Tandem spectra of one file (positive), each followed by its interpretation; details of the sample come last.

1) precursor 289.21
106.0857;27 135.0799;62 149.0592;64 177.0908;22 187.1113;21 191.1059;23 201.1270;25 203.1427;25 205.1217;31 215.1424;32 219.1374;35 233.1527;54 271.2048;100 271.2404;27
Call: Fragments with one fitting formula: 106.0857 C4H12NO2+. RT = 15.3 min

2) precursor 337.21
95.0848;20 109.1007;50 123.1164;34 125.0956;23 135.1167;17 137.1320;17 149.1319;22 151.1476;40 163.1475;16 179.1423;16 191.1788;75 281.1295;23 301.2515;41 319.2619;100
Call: Fragments with one fitting formula: 163.1475 C12H19+, 151.1476 C11H19+, 149.1319 C11H17+, 137.1320 C10H17+, 135.1167 C10H15+, 125.0956 C8H13O+, 123.1164 C9H15+, 109.1007 C8H13+, 95.0848 C7H11+. RT = 13.9 min

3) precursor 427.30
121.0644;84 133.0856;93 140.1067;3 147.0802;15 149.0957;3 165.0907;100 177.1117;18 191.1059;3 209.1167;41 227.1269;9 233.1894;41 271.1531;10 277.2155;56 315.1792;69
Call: Fragments with one fitting formula: 133.0856 C6H13O3+, 121.0644 C8H9O+. RT = 10.2 min

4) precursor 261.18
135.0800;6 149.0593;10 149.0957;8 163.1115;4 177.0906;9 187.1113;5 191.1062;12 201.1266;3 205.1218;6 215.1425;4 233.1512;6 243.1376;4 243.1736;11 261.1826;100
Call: No annotation. RT = 11.2 min

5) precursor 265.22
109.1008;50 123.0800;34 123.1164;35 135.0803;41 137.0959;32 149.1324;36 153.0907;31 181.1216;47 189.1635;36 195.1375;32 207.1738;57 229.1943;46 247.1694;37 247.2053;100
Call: Not annotated. RT = 11.0 min

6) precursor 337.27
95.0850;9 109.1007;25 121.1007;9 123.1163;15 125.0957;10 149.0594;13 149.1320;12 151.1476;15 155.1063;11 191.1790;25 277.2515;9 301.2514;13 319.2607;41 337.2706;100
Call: Fragments with one fitting formula: 125.0957 C8H13O+, 123.1163 C9H15+, 121.1007 C9H13+, 109.1007 C8H13+, 95.0850 C7H11+. RT = 10.1 min

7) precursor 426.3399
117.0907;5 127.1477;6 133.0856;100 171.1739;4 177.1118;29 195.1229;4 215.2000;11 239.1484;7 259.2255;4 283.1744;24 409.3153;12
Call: Fragments with one fitting formula: 133.0856 C6H13O3+, 127.1477 C9H19+, 117.0907 C6H13O2+. RT = 11.7 min

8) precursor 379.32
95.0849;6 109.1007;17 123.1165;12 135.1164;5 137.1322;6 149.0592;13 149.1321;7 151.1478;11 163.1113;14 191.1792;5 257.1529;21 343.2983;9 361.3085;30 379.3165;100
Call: Fragments with one fitting formula: 163.1113 C11H15O+, 151.1478 C11H19+, 149.1321 C11H17+, 137.1322 C10H17+, 135.1164 C10H15+, 123.1165 C9H15+, 109.1007 C8H13+, 95.0849 C7H11+. RT = 15.6 min

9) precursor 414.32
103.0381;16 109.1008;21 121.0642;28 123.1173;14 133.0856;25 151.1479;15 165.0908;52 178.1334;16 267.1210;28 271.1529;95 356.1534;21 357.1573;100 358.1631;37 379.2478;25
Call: Fragments with one fitting formula: 165.0908 C10H13O2+, 151.1479 C11H19+, 133.0856 C6H13O3+, 121.0642 C8H9O+, 109.1008 C8H13+, 103.0381 C4H7O3+. RT = 14.0 min

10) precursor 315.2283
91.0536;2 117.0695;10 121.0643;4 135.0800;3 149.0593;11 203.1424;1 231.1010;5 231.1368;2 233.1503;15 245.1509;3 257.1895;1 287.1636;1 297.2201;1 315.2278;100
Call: Fragments with one fitting formula: 135.0800 C9H11O+, 121.0643 C8H9O+, 91.0536 C7H7+. RT = 15.8 min

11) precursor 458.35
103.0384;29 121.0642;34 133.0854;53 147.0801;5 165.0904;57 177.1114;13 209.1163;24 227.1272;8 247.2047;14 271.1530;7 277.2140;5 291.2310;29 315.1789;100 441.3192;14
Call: Fragments with one fitting formula: 133.0854 C6H13O3+, 121.0642 C8H9O+, 103.0384 C4H7O3+. RT = 14.0 min

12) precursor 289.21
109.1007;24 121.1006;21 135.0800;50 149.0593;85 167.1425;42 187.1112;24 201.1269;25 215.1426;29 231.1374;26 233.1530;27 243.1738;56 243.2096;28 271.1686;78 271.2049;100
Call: Fragments with one fitting formula: 167.1425 C11H19O+, 109.1007 C8H13+. RT = 10.7 min

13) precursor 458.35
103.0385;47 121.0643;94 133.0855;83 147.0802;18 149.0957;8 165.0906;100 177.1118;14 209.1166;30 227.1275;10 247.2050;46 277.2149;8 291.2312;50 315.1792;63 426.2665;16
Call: Fragments with one fitting formula: 149.0957 C10H13O+, 133.0855 C6H13O3+, 121.0643 C8H9O+, 103.0385 C4H7O3+. RT = 12.7 min

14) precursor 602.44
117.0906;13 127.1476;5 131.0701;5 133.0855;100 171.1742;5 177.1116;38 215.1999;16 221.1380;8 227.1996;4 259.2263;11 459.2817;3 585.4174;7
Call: Fragments with one fitting formula: 133.0855 C6H13O3+, 131.0701 C6H11O3+, 127.1476 C9H19+, 117.0906 C6H13O2+. RT = 11.0 min

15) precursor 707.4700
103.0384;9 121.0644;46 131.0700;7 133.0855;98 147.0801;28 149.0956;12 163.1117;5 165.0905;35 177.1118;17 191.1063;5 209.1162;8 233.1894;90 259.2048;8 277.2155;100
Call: Fragments with one fitting formula: 149.0956 C10H13O+, 133.0855 C6H13O3+, 131.0700 C6H11O3+, 121.0644 C8H9O+, 103.0384 C4H7O3+. RT = 10.2 min

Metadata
Species: Homo sapiens
MS platform: LTQ Orbitrap Velos
Run details: time: 12 h; treatment: mock infection; extract: MPLEx chloroform phase (lipids); method: lipidomics, positive mode, HSS T3 column, LTQ Orbitrap Velos; material: primary human microvascular endothelial cells
Dataset: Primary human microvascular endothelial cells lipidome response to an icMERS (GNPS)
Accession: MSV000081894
